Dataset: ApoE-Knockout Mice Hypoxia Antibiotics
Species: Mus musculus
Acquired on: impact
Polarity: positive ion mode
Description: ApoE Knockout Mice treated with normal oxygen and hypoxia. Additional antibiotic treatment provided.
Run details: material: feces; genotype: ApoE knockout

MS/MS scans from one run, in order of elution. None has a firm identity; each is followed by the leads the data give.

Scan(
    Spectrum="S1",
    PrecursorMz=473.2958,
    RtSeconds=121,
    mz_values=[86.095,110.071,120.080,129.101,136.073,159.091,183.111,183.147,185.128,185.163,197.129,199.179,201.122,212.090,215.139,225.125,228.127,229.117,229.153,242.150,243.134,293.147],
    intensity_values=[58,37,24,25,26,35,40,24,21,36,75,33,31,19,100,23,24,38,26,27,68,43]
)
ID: Ion formula probably C22H41N4O7+. (p = 0.54).
Annotated peaks: 242.150 C11H20N3O3+; 229.153 C11H21N2O3+; 229.117 C10H17N2O4+; 225.125 C14H15N3+•; 201.122 C9H17N2O3+; 199.179 C11H23N2O+; 197.129 C10H17N2O2+; 185.128 C9H17N2O2+; 183.111 C9H15N2O2+; 159.091 C10H11N2+; 129.101 C6H13N2O+; 120.080 C8H10N+; 110.071 C5H8N3+; 86.095 C5H12N+

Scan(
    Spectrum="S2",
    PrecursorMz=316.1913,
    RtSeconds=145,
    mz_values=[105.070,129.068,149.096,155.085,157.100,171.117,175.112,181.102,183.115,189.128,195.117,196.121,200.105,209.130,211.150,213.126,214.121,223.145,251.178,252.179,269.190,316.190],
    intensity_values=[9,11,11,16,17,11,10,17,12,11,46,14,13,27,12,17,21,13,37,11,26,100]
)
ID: Fragments with one fitting formula: 171.117 C13H15+, 157.100 C12H13+, 155.085 C12H11+, 149.096 C10H13O+, 105.070 C8H9+.

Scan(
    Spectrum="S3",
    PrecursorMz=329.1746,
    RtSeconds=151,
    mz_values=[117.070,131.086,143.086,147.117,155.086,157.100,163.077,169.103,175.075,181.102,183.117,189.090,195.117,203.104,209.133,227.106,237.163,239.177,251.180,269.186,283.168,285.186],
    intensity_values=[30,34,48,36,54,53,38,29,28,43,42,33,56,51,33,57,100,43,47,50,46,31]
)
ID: Composition C20H25O4+; not identified further.

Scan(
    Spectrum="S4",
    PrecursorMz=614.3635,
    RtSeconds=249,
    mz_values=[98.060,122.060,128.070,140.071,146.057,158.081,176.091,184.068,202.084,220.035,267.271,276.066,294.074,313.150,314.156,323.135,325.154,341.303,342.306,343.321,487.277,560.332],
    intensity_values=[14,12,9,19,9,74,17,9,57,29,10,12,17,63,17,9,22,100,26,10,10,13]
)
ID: Mass differences fit 3 H2O to 560.332. Fragments with one fitting formula: 158.081 C7H12NO3+, 128.070 C6H10NO2+, 122.060 C7H8NO+, 98.060 C5H8NO+.

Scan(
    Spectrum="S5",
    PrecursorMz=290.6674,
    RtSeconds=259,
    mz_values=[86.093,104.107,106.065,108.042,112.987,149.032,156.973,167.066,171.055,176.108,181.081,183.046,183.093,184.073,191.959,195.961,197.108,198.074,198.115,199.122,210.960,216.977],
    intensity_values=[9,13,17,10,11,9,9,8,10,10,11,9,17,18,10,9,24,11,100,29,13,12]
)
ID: No annotation.

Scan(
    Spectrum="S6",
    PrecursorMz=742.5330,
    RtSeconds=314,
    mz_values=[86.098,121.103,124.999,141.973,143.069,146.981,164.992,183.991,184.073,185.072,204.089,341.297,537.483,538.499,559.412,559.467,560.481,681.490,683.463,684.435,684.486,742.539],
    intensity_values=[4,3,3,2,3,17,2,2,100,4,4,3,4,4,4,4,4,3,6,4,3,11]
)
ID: Ion formula probably C39H78NNaO8P+. Class: Glycerophospholipids. This scan alone may not settle the call. (p = 0.74).
Annotated peaks: 742.539 precursor; 559.467 C34H64NaO4+; 537.483 C32H66NaO4+; 146.981 C2H5NaO4P+

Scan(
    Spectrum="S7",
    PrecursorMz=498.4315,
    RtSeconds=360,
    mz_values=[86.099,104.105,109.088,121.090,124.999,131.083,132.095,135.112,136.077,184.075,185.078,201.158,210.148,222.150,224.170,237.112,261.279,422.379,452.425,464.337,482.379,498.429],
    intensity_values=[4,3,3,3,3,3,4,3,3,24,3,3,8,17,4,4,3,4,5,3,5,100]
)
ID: Mass differences fit CH2O2 to 452.425. Fragments with one fitting formula: 135.112 C5H15N2O2+.

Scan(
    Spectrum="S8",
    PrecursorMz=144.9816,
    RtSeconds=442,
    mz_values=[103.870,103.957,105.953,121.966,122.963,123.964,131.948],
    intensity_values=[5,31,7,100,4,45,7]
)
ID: Reads as inorganic or metal-containing ion. (p = 0.80)

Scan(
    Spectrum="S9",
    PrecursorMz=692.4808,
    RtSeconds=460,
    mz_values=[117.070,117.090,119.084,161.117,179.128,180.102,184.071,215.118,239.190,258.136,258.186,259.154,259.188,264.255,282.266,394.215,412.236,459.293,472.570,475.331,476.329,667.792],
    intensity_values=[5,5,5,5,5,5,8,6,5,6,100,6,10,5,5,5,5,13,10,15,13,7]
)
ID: Fragments with one fitting formula: 119.084 C9H11+, 117.070 C9H9+.
